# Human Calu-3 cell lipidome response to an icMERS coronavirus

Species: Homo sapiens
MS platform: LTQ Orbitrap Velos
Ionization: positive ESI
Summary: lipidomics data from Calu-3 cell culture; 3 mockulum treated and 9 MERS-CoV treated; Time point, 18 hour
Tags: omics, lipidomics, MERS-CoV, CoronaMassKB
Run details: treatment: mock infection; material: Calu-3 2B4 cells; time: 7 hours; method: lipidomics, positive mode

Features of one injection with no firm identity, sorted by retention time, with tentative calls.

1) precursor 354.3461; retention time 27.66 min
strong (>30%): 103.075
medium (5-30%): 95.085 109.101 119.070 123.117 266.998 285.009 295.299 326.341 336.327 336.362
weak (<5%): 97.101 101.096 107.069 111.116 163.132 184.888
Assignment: Fragments with one fitting formula: 123.117 C9H15+, 119.070 C5H11O3+, 109.101 C8H13+, 103.075 C5H11O2+, 95.085 C7H11+.

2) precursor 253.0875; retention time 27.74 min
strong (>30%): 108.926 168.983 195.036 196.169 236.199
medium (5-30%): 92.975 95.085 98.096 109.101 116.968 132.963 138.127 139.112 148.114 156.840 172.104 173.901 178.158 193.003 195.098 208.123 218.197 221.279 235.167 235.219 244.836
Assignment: Fragments with one fitting formula: 109.101 C8H13+, 95.085 C7H11+.

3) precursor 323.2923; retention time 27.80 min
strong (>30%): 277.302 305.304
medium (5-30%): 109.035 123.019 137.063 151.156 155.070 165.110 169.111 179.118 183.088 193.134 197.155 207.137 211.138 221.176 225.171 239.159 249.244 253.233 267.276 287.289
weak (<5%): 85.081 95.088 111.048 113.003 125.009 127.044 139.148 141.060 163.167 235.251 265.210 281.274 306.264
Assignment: Ion formula C21H39O2+; adduct and structure open. A better scan would help confirm this. Much of the strong signal is not assigned to this ion.

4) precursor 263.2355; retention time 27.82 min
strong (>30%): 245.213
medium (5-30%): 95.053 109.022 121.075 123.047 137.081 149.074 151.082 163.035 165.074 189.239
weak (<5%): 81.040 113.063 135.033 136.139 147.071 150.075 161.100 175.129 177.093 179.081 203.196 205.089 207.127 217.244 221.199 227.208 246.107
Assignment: Ion formula C18H31O+; adduct and structure open. A better scan would help confirm this. Much of the strong signal is not assigned to this ion.

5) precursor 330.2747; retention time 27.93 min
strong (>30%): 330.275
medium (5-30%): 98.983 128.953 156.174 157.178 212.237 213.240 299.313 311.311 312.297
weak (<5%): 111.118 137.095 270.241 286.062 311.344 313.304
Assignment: Ion formula C20H37NNaO+; adduct and structure open. Another ion of the same compound would help confirm this.

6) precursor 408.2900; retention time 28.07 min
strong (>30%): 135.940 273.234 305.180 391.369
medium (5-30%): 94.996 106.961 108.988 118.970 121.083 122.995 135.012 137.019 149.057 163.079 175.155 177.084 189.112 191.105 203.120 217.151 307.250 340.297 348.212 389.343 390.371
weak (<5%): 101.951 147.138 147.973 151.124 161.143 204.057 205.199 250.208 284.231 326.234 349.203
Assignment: Ion formula C24H42NO2S+; adduct and structure open. A better scan would help confirm this. Much of the strong signal is not assigned to this ion.

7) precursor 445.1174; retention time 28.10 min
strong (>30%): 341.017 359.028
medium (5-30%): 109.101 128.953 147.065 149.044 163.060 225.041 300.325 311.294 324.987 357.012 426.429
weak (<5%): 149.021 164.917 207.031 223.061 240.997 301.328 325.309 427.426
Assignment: Fragments with one fitting formula: 149.044 C5H9O5+, 109.101 C8H13+.

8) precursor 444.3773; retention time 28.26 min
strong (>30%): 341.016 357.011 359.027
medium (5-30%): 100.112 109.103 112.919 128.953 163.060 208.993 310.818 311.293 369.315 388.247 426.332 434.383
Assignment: Reads as siloxane background ion. Estimated probability 0.95.

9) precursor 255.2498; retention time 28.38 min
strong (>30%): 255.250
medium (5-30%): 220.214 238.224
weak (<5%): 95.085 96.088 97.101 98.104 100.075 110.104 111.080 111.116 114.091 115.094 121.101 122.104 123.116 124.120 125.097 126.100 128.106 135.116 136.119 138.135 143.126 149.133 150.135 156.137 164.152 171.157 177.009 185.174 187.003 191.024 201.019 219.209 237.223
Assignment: Ion formula C16H32NO+; adduct and structure open. What was isolated is the M+1 isotope of that ion.

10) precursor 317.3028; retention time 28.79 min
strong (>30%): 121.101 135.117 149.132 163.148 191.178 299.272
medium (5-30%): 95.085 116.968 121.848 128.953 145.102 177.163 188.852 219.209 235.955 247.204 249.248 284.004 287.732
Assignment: Tentative composition C19H41O3+. A better scan would help confirm this.

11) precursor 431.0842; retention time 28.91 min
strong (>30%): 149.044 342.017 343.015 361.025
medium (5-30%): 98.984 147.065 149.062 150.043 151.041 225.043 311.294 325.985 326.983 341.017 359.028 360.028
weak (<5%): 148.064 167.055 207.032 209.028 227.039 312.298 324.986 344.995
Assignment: Reads as metal adduct ion. Estimated probability 0.54.

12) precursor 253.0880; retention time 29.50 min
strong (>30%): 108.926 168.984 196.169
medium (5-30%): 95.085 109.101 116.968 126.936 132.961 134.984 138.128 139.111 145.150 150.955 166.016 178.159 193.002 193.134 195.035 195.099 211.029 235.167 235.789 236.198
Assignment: Fragments with one fitting formula: 139.111 C9H15O+, 109.101 C8H13+, 95.085 C7H11+.

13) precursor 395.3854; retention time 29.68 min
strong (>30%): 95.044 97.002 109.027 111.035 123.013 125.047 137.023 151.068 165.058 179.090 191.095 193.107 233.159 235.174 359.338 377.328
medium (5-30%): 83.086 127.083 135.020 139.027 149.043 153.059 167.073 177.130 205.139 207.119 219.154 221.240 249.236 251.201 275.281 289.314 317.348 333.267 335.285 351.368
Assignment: Ion formula C26H51O2+; adduct and structure open. A better scan would help confirm this. Much of the strong signal is not assigned to this ion.

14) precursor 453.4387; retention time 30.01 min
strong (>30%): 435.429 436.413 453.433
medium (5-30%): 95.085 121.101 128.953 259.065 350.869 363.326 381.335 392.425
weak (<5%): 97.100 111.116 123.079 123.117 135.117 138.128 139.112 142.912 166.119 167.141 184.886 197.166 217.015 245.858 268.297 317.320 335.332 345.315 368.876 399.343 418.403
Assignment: Formula candidates: C28H57N2O2+ (59% of fragment height). If right, neutral C28H56N2O2, [M+H]+. Under C28H57N2O2+: peaks explained: 436.413 C28H54NO2+, 435.429 C28H55N2O+, 418.403 C28H52NO+, 392.425 C27H54N+, 139.112 C9H15O+, 138.128 C9H16N+, 135.117 C10H15+, 121.101 C9H13+, 95.085 C7H11+. Losses from the precursor: NH3 to 436.413, H2O to 435.429.

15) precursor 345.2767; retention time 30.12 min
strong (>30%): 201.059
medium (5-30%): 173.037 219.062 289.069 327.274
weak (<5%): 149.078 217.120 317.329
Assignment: Ion formula C23H37O2+; adduct and structure open. A better scan would help confirm this. Much of the strong signal is not assigned to this ion.

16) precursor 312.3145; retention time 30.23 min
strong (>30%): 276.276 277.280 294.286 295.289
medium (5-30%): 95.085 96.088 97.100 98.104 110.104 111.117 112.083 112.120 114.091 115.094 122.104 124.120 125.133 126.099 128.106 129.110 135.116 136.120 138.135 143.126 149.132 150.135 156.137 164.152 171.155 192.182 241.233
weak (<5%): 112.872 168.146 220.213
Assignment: Losses from the precursor: NH3 to 295.289, H2O + NH3 to 277.280. Fragments with one fitting formula: 111.117 C8H15+, 97.100 C7H13+, 95.085 C7H11+.
